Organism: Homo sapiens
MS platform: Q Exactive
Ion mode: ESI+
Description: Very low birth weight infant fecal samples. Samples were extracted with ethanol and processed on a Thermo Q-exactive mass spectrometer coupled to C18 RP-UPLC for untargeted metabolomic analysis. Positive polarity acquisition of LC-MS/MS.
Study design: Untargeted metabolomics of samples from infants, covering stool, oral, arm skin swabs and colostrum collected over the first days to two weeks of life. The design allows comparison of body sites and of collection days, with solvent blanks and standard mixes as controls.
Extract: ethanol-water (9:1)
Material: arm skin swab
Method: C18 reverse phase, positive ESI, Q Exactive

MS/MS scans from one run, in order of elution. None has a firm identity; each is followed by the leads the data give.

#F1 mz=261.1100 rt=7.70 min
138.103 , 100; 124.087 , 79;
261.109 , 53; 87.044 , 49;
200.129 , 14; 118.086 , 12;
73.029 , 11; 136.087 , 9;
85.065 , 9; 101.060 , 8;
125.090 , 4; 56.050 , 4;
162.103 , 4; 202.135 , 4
Ion formula probably C13H18NaO4+. This ion alone may not settle the call. Estimated probability 0.66.
Assigned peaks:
- m/z 261.109 C13H18NaO4+ (precursor)
- m/z 101.060 C5H9O2+ loss of C8H9NaO2
- m/z 87.044 C4H7O2+ loss of C9H11NaO2
- m/z 85.065 C5H9O+ loss of C8H9NaO3
- m/z 73.029 C3H5O2+ loss of C10H13NaO2

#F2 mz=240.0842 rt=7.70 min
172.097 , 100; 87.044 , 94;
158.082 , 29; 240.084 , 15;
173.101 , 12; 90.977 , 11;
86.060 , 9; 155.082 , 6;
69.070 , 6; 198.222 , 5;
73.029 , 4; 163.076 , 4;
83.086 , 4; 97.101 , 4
Ion formula probably C9H15NNaO5+. This ion alone may not settle the call. Estimated probability 0.88.
Assigned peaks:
- m/z 240.084 C9H15NNaO5+ (precursor)
- m/z 172.097 C8H14NO3+ loss of CHNaO2
- m/z 158.082 C7H12NO3+ loss of C2H3NaO2
- m/z 87.044 C4H7O2+ loss of C5H8NNaO3
- m/z 86.060 C4H8NO+ loss of C5H7NaO4
- m/z 73.029 C3H5O2+ loss of C6H10NNaO3
- m/z 69.070 C5H9+ loss of C4H6NNaO5

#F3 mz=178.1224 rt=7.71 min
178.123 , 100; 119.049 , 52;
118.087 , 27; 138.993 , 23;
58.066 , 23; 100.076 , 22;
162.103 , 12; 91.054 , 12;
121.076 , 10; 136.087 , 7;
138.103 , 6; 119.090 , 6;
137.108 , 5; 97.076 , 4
Ion formula probably C11H16NO+. Estimated probability 0.61.
Assigned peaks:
- m/z 178.123 C11H16NO+ (precursor)
- m/z 119.049 C8H7O+ loss of C3H9N
- m/z 100.076 C5H10NO+ loss of C6H6
- m/z 91.054 C7H7+ loss of C4H9NO
- m/z 58.066 C3H8N+ loss of C8H8O

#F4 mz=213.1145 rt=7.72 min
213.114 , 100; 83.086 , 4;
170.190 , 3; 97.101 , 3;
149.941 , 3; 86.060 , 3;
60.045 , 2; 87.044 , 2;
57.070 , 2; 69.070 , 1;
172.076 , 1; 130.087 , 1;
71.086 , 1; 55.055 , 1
Low-mass fragments fit 97.101 C7H13+, 83.086 C6H11+, 71.086 C5H11+, 69.070 C5H9+, 57.070 C4H9+, 55.055 C4H7+.

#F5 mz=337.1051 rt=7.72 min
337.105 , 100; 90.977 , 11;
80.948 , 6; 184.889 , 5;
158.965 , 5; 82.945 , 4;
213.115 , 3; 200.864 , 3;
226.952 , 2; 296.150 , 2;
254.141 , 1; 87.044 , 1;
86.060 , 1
The ion is C18H18NaO5+. This ion alone may not settle the call.

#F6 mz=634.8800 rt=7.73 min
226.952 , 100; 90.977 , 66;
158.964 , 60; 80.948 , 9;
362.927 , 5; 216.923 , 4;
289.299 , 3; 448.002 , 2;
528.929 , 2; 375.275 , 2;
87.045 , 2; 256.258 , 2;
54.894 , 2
Reads as inorganic or metal-containing ion. Estimated probability 0.80.

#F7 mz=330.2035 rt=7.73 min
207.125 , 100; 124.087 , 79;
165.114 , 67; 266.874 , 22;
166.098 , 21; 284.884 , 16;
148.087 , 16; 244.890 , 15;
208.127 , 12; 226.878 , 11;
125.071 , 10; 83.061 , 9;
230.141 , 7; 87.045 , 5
Low-mass fragments fit 87.045 C4H7O2+, 83.061 C4H7N2+.

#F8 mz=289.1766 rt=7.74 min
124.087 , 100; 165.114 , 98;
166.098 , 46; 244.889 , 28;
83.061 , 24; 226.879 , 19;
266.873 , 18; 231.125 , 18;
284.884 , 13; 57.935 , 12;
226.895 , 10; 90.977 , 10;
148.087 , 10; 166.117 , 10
Low-mass fragments fit 83.061 C4H7N2+. Formula candidates: C13H25N2O5+, score 0.11.
